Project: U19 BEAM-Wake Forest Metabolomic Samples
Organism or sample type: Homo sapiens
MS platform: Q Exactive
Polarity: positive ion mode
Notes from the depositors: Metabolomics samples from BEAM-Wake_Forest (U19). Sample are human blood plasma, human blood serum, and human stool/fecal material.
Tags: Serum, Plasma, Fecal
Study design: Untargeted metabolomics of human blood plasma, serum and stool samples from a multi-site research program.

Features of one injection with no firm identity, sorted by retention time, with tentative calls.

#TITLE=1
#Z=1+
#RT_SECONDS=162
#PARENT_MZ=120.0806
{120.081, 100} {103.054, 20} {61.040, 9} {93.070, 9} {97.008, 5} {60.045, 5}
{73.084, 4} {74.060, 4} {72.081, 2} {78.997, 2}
Best ion formula, uncertain: C8H10N+. Possibly formed in the source.

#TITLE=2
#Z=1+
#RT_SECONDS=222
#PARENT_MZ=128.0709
{82.065, 100} [C5H8N+ (loss of CH2O2)] {128.071, 98} [C6H10NO2+ (precursor)] {84.045, 40} [C4H6NO+ (loss of C2H4O)] {84.081, 25} [C5H10N+ (loss of CO2)] {110.060, 22} [C6H8NO+ (loss of H2O)] {97.008, 20}
{100.076, 12} [C5H10NO+ (loss of CO)] {100.024, 10} {55.055, 10} [C4H7+ (loss of C2H3NO2)] {85.007, 9}
Ion C6H10NO2+, likely [M+H]+ of C6H9NO2; structure open. Confidence 0.78.
Ranked candidates for C6H11NO3 [M+H-H2O]+: Allysine, NC(CCCC=O)C(=O)O: 10%; 5-oxo-norleucine, CC(=O)CCC(N)C(=O)O: 5%; other: 85%

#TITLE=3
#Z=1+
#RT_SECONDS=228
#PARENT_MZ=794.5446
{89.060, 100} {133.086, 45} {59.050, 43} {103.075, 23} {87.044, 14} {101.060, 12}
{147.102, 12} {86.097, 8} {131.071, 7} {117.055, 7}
Fragments with one fitting formula: 147.102 C7H15O3+, 133.086 C6H13O3+, 131.071 C6H11O3+, 117.055 C5H9O3+, 103.075 C5H11O2+, 101.060 C5H9O2+, 89.060 C4H9O2+, 87.044 C4H7O2+, 86.097 C5H12N+, 59.050 C3H7O+. Commonly read as 133.086 (polyethylene glycol unit), 89.060 (polyethylene glycol unit), though other structures fit.

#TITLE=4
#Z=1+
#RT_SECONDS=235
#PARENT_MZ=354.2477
{59.050, 100} [C3H7O+] {89.060, 32} [C4H9O2+] {159.138, 24} [C9H19O2+] {103.076, 24} [C5H11O2+] {103.039, 17} [C4H7O3+] {308.901, 16}
{90.977, 16} {223.118, 11} [C9H19O6+] {115.112, 11} [C7H15O+] {101.096, 10} [C6H13O+]
Best ion formula, uncertain: C16H36NO7+. A better scan would help confirm this. Confidence 0.73.

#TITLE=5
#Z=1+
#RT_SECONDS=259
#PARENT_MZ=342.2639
{85.028, 100} [C4H5O2+] {342.264, 34} [C19H36NO4+ (precursor)] {201.055, 17} {60.081, 14} [C3H10N+] {95.086, 10} [C7H11+] {91.889, 10}
{81.070, 9} [C6H9+] {240.232, 7} [C15H30NO+] {121.102, 6} [C9H13+] {137.097, 6} [C9H13O+]
Best ion formula, uncertain: C19H36NO4+. Confidence 0.83.

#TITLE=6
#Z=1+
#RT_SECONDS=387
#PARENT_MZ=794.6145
{184.074, 100} {86.097, 19} [C5H12N+] {146.982, 12} [C2H5NaO4P+] {125.000, 5} {185.077, 4} {60.081, 3}
Best ion formula, uncertain: C43H86N3NaO6P+. This ion alone may not settle the call. Confidence 0.76.

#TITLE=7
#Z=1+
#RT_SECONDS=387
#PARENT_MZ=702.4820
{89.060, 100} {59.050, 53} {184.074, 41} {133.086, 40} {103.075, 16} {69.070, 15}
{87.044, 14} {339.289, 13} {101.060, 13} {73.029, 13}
Fragments with one fitting formula: 133.086 C6H13O3+, 103.075 C5H11O2+, 101.060 C5H9O2+, 89.060 C4H9O2+, 87.044 C4H7O2+, 73.029 C3H5O2+, 69.070 C5H9+, 59.050 C3H7O+. Commonly read as 133.086 (polyethylene glycol unit), 89.060 (polyethylene glycol unit), though other structures fit.

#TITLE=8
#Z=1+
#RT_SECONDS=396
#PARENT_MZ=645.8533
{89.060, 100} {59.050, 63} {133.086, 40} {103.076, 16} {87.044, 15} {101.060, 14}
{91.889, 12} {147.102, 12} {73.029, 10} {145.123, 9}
Fragments with one fitting formula: 147.102 C7H15O3+, 145.123 C8H17O2+, 133.086 C6H13O3+, 103.076 C5H11O2+, 101.060 C5H9O2+, 89.060 C4H9O2+, 87.044 C4H7O2+, 73.029 C3H5O2+, 59.050 C3H7O+. Commonly read as 133.086 (polyethylene glycol unit), 89.060 (polyethylene glycol unit), though other structures fit.

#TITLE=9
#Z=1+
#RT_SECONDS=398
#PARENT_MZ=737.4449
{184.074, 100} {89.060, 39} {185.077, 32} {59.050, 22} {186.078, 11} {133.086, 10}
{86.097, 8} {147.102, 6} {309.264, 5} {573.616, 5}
Fragments with one fitting formula: 147.102 C7H15O3+, 133.086 C6H13O3+, 89.060 C4H9O2+, 86.097 C5H12N+, 59.050 C3H7O+. Commonly read as 89.060 (polyethylene glycol unit), though other structures fit.

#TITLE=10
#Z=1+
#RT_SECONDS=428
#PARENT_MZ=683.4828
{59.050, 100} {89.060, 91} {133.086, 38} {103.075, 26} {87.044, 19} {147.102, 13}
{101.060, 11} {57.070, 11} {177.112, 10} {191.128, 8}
Fragments with one fitting formula: 147.102 C7H15O3+, 133.086 C6H13O3+, 103.075 C5H11O2+, 101.060 C5H9O2+, 89.060 C4H9O2+, 87.044 C4H7O2+, 59.050 C3H7O+, 57.070 C4H9+. Commonly read as 133.086 (polyethylene glycol unit), 89.060 (polyethylene glycol unit), though other structures fit. Formula candidates: C37H67N2O9+ (97% of fragment height).

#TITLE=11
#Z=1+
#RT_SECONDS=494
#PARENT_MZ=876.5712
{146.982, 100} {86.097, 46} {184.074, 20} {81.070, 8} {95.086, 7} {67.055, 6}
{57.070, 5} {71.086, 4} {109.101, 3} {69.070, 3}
Fragments with one fitting formula: 95.086 C7H11+, 86.097 C5H12N+, 81.070 C6H9+, 67.055 C5H7+.
